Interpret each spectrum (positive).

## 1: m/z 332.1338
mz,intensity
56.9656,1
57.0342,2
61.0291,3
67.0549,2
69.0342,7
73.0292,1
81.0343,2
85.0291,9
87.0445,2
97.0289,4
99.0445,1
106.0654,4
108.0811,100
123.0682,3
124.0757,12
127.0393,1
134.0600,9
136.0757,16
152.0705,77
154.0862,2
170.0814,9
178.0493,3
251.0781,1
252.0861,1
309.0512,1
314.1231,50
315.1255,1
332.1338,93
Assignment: Tentatively Pyridoxine + O-Hex, Cc1ncc(COC2OC(CO)C(O)C(O)C2O)c(CO)c1O or a related isomer (C14H21NO8, [M+H]+). Likely class: Pyridines and derivatives. (p = 0.68).
Ranked candidates for C14H21NO8 [M+H]+: Pyridoxine + O-Hex, Cc1ncc(COC2OC(CO)C(O)C(O)C2O)c(CO)c1O: 24%; Cc1ncc(COCC2OC(O)C(O)C(O)C2O)c(CO)c1O: 6%; Cc1ncc(COC2(CO)OC(CO)C(O)C2O)c(CO)c1O: 4%; other: 66%

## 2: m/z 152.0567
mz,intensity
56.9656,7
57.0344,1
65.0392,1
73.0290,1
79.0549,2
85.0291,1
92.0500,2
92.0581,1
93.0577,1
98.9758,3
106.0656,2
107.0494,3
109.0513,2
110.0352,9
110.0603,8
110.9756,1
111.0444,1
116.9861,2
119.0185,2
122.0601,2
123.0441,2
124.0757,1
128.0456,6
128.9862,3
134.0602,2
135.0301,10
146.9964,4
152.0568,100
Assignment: Assigned ions: 135.0301 C5H3N4O+, 110.0352 C4H4N3O+. Ion formula C5H6N5O+; adduct and structure open.

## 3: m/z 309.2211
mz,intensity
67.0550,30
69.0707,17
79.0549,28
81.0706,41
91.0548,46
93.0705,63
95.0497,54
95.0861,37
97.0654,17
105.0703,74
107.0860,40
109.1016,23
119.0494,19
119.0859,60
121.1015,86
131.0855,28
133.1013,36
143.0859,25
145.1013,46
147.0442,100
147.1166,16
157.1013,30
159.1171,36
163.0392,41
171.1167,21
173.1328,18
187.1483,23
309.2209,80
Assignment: Peaks explained: 121.1015 C9H13+, 105.0703 C8H9+. Ion formula C22H29O+; adduct and structure open. (p = 0.97).
Ranked candidates: CC(C=CC=C(C)C=CC1C(C)=CC(O)CC1(C)C)=CC=CC=O as [M+H-H2O]+: 19%; CC(C=CC=C(C)C=CC=CC1=C(C)C=CCC1(C)C)=CC=O as [M+H]+: 11%; 2,6,11,15-tetramethyloctadeca-2,4,6,8,10,12,14,16-octaenal, CC=CC(C)=CC=CC(C)=CC=CC=C(C)C=CC=C(C)C=O as [M+H]+: 4%; other: 66%

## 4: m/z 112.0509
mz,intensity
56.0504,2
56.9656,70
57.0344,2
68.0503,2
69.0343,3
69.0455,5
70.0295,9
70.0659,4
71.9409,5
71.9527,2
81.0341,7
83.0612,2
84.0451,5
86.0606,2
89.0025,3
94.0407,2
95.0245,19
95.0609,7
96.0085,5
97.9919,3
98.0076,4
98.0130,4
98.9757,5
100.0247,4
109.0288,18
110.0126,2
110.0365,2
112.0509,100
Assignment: Main product ions: 95.0245 C4H3N2O+, 70.0295 C3H4NO+. C4H6N3O+; most likely C4H5N3O as [M+H]+. No structure assigned.

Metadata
MS platform: Q Exactive Orbitrap
